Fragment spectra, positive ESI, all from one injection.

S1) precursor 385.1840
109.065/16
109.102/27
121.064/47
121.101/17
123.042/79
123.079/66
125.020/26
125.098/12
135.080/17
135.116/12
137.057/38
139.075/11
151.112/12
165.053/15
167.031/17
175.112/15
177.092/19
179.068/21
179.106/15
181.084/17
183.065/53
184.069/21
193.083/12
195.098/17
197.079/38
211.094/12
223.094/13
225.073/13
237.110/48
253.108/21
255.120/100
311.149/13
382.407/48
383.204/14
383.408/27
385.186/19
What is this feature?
By mass alone: 151.112 C10H15O+, 121.101 C9H13+. Retention 626 s.

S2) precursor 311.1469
83.086/27 "C6H11+"
95.086/36 "C7H11+"
97.063/41 "C4H10NaO+"
109.064/24 "C7H9O+"
109.101/43 "C8H13+"
111.044/25 "C6H7O2+"
111.077/26 "C5H12NaO+"
113.059/27
116.111/21
121.063/45 "C6H10NaO+ (loss of C8H14O5)"
123.041/72
123.080/72 "C8H11O+ (loss of C6H13NaO5)"
123.116/23 "C9H15+ (loss of C5H9NaO6)"
124.083/24
125.019/22
125.060/23 "C7H9O2+ (loss of C7H15NaO4)"
133.102/29 "C10H13+ (loss of C4H11NaO6)"
135.082/30
137.058/23 "C6H10NaO2+ (loss of C8H14O4)"
137.097/51 "C9H13O+ (loss of C5H11NaO5)"
149.133/23 "C11H17+ (loss of C3H7NaO6)"
167.105/30 "C8H16NaO2+ (loss of C6H8O4)"
179.070/64
181.083/100 "C8H14NaO3+ (loss of C6H10O3)"
183.062/51 "C7H12NaO4+ (loss of C7H12O2)"
193.082/34
195.100/43
221.117/38 "C13H17O3+ (loss of CH7NaO3)"
235.133/31 "C14H19O3+ (loss of H5NaO3)"
237.108/85
251.124/61
253.105/27 "C11H18NaO5+ (loss of C3H6O)"
253.141/38 "C12H22NaO4+ (loss of C2H2O2)"
309.131/49
309.166/58
311.146/77 "precursor"
Annotation?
Tentative composition C14H24NaO6+. This spectrum alone may not be enough to confirm it. Estimated probability 0.70. Retention 629 s.

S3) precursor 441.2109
97.065/14 "C6H9O+"
109.102/24 "C8H13+"
121.062/23 "C6H10NaO+"
121.102/15 "C9H13+"
123.042/100
123.080/24 "C8H11O+"
123.115/15
124.087/13
137.057/25 "C6H10NaO2+"
137.095/15 "C7H14NaO+"
139.075/19 "C8H11O2+"
163.073/23 "C8H12NaO2+"
164.079/13
165.091/14 "C10H13O2+"
173.020/18
177.088/27 "C9H14NaO2+"
179.068/31 "C8H12NaO3+"
179.106/13 "C11H15O2+"
181.085/34 "C10H13O3+"
193.086/26 "C11H13O3+"
195.101/29 "C11H15O3+"
197.078/19 "C8H14NaO4+"
209.078/42 "C9H14NaO4+"
223.095/19
235.133/31 "C14H19O3+"
237.109/44 "C11H18NaO4+"
251.092/18
251.126/32 "C12H20NaO4+ (loss of C8H14O5)"
255.121/45 "C11H20NaO5+ (loss of C9H14O4)"
267.116/21
283.117/16 "C14H19O6+ (loss of C6H15NaO3)"
295.152/25 "C14H24NaO5+ (loss of C6H10O4)"
309.130/13 "C14H22NaO6+ (loss of C6H12O3)"
311.145/13 "C14H24NaO6+ (loss of C6H10O3)"
439.229/30
441.210/16 "precursor"
Which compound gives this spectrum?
Tentative composition C20H34NaO9+. A better scan would help confirm this. Estimated probability 0.66. Retention 630 s.

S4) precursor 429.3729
137.060/5 "C8H9O2+"
149.095/12 "C10H13O+"
151.075/13 "C9H11O2+"
163.112/12 "C11H15O+"
165.056/8
165.091/100 "C10H13O2+"
166.094/10
167.070/30
167.994/6
175.112/7 "C12H15O+"
177.091/21 "C11H13O2+"
177.127/5 "C12H17O+"
179.107/7 "C11H15O2+"
191.107/16 "C12H15O2+"
193.086/6
201.128/4 "C14H17O+"
203.107/6 "C13H15O2+"
205.122/16 "C13H17O2+"
207.101/7
219.138/9 "C14H19O2+"
221.118/4
233.153/4 "C15H21O2+ (loss of C14H28)"
429.372/13 "precursor"
Best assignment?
Tentative composition C29H49O2+. Estimated probability 0.58. Retention 633 s.
Chance of each structure: Cc1c(C)c2c(c(C)c1O)C=CC(C)(CCCC(C)CCCC(C)CCCC(C)C)O2 as [M+H]+ (30%); Tocopherylquinone, CC1=C(C)C(=O)C(CCC(C)(O)CCCC(C)CCCC(C)CCCC(C)C)=C(C)C1=O as [M+H-H2O]+ (7%); none of these (63%)

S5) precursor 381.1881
81.072/23
95.086/31 "C7H11+"
97.065/20 "C6H9O+"
107.086/22 "C8H11+"
109.104/24
111.081/27 "C7H11O+"
121.063/55 "C6H10NaO+"
121.101/29 "C9H13+"
123.041/57
123.080/39 "C8H11O+"
123.117/39 "C9H15+"
135.082/16
137.056/32
137.095/28 "C9H13O+"
151.148/20 "C11H19+"
159.116/17
163.071/22
177.090/19 "C11H13O2+"
179.068/28 "C8H12NaO3+"
179.108/21 "C11H15O2+"
183.063/20 "C7H12NaO4+ (loss of C11H18O3)"
193.083/64 "C9H14NaO3+ (loss of C9H16O4)"
195.102/34 "C11H15O3+ (loss of C7H15NaO4)"
197.080/19 "C10H13O4+ (loss of C8H17NaO3)"
207.100/19 "C10H16NaO3+ (loss of C8H14O4)"
209.078/100 "C9H14NaO4+ (loss of C9H16O3)"
219.135/20 "C12H20NaO2+ (loss of C6H10O5)"
223.094/28 "C10H16NaO4+ (loss of C8H14O3)"
237.111/44 "C13H17O4+ (loss of C5H13NaO3)"
253.106/22 "C13H17O5+ (loss of C5H13NaO2)"
267.120/18 "C12H20NaO5+ (loss of C6H10O2)"
312.329/17
321.134/18
321.164/18
379.176/32
381.185/42 "precursor"
Which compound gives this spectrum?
Tentative composition C18H30NaO7+. This spectrum alone may not be enough to confirm it. Estimated probability 0.51. Retention 633 s.

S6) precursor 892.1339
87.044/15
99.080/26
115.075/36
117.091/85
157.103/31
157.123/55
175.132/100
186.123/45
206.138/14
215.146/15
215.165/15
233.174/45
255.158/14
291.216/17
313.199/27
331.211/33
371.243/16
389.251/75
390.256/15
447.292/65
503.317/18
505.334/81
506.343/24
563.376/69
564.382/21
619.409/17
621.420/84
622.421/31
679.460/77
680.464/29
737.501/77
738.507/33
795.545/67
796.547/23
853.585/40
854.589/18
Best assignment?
By mass alone: 157.123 C9H17O2+, 117.091 C6H13O2+, 115.075 C6H11O2+, 87.044 C4H7O2+. Retention 639 s.

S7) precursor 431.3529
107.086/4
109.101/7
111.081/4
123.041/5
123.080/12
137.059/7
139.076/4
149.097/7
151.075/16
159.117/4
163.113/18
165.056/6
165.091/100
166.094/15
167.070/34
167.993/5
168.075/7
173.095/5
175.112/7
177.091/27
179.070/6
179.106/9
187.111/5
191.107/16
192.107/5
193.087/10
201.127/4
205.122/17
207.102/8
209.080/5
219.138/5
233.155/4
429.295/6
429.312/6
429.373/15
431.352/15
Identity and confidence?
Ranked ion formulas (unconfirmed): C28H47O3+, score 0.85. Under C28H47O3+: assigned ions: 233.155 C15H21O2+, 219.138 C14H19O2+, 207.102 C12H15O3+, 205.122 C13H17O2+, 201.127 C14H17O+, 191.107 C12H15O2+, 179.106 C11H15O2+, 179.070 C10H11O3+, 177.091 C11H13O2+, 175.112 C12H15O+, 167.070 C9H11O3+, 165.091 C10H13O2+, 163.113 C11H15O+, 159.117 C12H15+, 151.075 C9H11O2+, 149.097 C10H13O+, 139.076 C8H11O2+, 137.059 C8H9O2+, 123.080 C8H11O+, 111.081 C7H11O+, 109.101 C8H13+, 107.086 C8H11+. Retention 639 s.

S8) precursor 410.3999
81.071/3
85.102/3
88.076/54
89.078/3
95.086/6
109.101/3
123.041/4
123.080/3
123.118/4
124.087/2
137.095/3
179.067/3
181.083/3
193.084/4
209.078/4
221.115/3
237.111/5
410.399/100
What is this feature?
Ranked ion formulas (unconfirmed): C26H52NO2+, score 0.64. The first would be C26H51NO2 as [M+H]+. Under C26H52NO2+: fragment formulas: 123.118 C9H15+, 123.080 C8H11O+, 109.101 C8H13+, 95.086 C7H11+, 88.076 C4H10NO+, 85.102 C6H13+, 81.071 C6H9+. Retention 642 s.

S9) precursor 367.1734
74.097/18
95.086/27 "C7H11+"
97.064/18 "C6H9O+"
109.063/14 "C5H10NaO+"
109.100/21 "C8H13+"
121.063/40 "C6H10NaO+"
121.101/18 "C9H13+"
123.042/58
123.081/32 "C8H11O+"
124.086/26
137.058/16 "C6H10NaO2+"
137.096/24 "C9H13O+"
139.074/14 "C6H12NaO2+"
163.072/18 "C8H12NaO2+"
164.084/18 "C10H12O2+•"
165.053/22
167.995/14
177.089/22 "C9H14NaO2+ (loss of C8H14O5)"
179.070/48 "C10H11O3+ (loss of C7H17NaO4)"
179.105/14 "C9H16NaO2+ (loss of C8H12O5)"
181.082/33
183.061/20
193.083/34 "C9H14NaO3+ (loss of C8H14O4)"
209.079/37 "C9H14NaO4+ (loss of C8H14O3)"
221.076/14
223.094/39 "C10H16NaO4+ (loss of C7H12O3)"
235.093/20 "C11H16NaO4+ (loss of C6H12O3)"
237.111/100 "C11H18NaO4+ (loss of C6H10O3)"
255.119/14
295.151/16 "C14H24NaO5+ (loss of C3H4O2)"
307.150/25
309.166/20 "C15H26NaO5+ (loss of C2H2O2)"
312.329/36
365.160/26
365.194/24
367.175/25 "precursor"
Which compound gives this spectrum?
Tentative composition C17H28NaO7+. This spectrum alone may not be enough to confirm it. Estimated probability 0.67. Retention 644 s.

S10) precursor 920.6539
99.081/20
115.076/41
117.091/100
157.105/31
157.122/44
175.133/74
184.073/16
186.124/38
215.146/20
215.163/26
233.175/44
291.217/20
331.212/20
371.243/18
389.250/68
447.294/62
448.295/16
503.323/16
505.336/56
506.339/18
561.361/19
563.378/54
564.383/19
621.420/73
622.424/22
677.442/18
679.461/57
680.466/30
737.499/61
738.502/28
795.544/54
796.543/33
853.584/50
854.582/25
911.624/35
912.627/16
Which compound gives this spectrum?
By mass alone: 117.091 C6H13O2+, 115.076 C6H11O2+, 99.081 C6H11O+. Retention 648 s.

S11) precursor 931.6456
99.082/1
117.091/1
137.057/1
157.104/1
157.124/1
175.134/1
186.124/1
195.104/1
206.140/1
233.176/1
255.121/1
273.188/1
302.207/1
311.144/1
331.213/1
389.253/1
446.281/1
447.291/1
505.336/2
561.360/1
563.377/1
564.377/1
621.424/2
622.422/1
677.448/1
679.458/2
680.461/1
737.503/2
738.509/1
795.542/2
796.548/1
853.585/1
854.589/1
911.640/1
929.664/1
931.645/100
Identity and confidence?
Neutral losses: HF to 911.640. By mass alone: 117.091 C6H13O2+. Retention 649 s.

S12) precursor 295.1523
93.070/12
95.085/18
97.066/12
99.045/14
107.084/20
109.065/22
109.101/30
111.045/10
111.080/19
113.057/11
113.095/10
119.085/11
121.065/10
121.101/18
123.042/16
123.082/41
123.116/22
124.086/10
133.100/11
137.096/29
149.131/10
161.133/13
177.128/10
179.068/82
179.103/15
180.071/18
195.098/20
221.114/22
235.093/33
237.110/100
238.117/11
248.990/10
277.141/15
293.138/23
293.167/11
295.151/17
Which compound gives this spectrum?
Neutral losses: H2O to 277.141, C6H10O5 to 133.100. By mass alone: 123.116 C9H15+, 121.101 C9H13+, 109.101 C8H13+, 109.065 C7H9O+, 99.045 C5H7O2+, 93.070 C7H9+. Ranked ion formulas (unconfirmed): C14H22F3O3+, score 0.15. Retention 650 s.

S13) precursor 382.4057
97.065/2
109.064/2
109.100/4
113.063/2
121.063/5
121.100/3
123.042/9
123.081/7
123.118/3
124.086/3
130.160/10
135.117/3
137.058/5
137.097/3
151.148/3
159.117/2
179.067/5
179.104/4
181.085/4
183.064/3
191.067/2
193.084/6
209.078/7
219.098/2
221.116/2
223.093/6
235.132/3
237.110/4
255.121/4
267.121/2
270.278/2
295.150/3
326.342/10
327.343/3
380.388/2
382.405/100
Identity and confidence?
Tentative composition C25H52NO+. Retention 651 s.

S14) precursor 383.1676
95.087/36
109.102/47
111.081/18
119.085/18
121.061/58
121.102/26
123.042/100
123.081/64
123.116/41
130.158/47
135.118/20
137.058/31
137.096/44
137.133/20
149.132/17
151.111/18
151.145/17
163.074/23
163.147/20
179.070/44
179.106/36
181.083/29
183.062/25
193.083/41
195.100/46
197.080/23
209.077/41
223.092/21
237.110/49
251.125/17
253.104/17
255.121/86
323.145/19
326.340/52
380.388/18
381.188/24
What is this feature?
Neutral losses: C5H8O4 to 251.125, C6H10O4 to 237.110. By mass alone: 149.132 C11H17+, 137.133 C10H17+, 137.096 C9H13O+, 123.116 C9H15+, 121.102 C9H13+, 119.085 C9H11+, 111.081 C7H11O+, 109.102 C8H13+. Retention 652 s.

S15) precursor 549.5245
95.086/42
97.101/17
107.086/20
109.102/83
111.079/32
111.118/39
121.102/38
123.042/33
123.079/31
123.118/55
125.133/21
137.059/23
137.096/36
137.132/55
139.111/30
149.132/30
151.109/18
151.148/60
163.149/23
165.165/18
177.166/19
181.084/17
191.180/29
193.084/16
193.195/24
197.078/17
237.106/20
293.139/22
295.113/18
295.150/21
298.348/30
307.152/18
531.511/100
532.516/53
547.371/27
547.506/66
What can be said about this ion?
By mass alone: 163.149 C12H19+, 151.148 C11H19+, 149.132 C11H17+, 137.132 C10H17+, 137.096 C9H13O+, 125.133 C9H17+, 121.102 C9H13+, 109.102 C8H13+, 107.086 C8H11+, 97.101 C7H13+, 95.086 C7H11+. Retention 656 s.

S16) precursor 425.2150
109.103/23
123.041/47
123.082/23
123.119/12
124.087/26
137.057/19 "C6H10NaO2+"
137.096/14 "C9H13O+"
137.134/13
139.074/18 "C8H11O2+"
149.097/14 "C10H13O+"
151.075/13 "C9H11O2+"
151.147/14
163.111/28 "C11H15O+"
163.147/14
165.090/100 "C10H13O2+"
173.131/14
177.089/17 "C9H14NaO2+"
179.068/22 "C8H12NaO3+"
179.105/14 "C9H16NaO2+"
181.084/35 "C8H14NaO3+"
191.106/17 "C12H15O2+"
193.084/18 "C9H14NaO3+"
195.098/16
197.078/23 "C8H14NaO4+"
205.123/18 "C13H17O2+"
219.136/12 "C12H20NaO2+"
221.114/13 "C11H18NaO3+"
223.095/12 "C10H16NaO4+"
235.135/18
237.110/45 "C11H18NaO4+ (loss of C9H16O4)"
277.142/16 "C14H22NaO4+ (loss of C6H12O4)"
295.152/16 "C14H24NaO5+ (loss of C6H10O3)"
422.375/17
423.198/14
423.236/17
425.212/16 "precursor"
What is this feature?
Tentative composition C20H34NaO8+. This spectrum alone may not be enough to confirm it. Estimated probability 0.64. Retention 656 s.

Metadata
Source given for the study: food metagenome
Acquired on: maXis
Study design: Untargeted metabolomics of food samples from an Amazonian community along an urbanization gradient, compared with foods from a New York setting. Foods were extracted in ethanol and profiled by LC-MS/MS; no intervention design.
Preparation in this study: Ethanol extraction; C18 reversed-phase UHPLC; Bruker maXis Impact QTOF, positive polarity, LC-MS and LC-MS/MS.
Sample metadata: food: Tuna with manoco; method: C18 RP-UHPLC, maXis Impact, positive mode; material: food; setting: Amazon food; extract: ethanol
Dataset: UrbanizationGradient Foods
Accession: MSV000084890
